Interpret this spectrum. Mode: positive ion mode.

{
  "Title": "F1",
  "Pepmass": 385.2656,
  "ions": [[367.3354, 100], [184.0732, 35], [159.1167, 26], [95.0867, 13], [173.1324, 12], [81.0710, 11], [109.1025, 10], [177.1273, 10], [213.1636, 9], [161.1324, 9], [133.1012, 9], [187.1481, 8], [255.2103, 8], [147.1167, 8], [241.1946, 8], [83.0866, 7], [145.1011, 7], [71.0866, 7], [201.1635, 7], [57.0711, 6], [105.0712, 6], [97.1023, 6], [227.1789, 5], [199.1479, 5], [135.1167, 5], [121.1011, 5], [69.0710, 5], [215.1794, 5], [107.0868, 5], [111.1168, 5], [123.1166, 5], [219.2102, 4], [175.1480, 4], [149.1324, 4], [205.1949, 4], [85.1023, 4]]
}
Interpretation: By mass alone: 173.1324 C13H17+, 161.1324 C12H17+, 159.1167 C12H15+, 147.1167 C11H15+, 133.1012 C10H13+. It comes off at 832 s.

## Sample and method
Organism or sample type: Homo sapiens
Preparation in this study: UHPLC-MS/MS on Vanquish with Q-Exactive Orbitrap, positive polarity, data-dependent MS2 with different intensity/exclusion settings (IE0, IE1, IE2); pooled reference materials.
Method: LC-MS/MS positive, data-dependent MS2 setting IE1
Material: plasma
Title: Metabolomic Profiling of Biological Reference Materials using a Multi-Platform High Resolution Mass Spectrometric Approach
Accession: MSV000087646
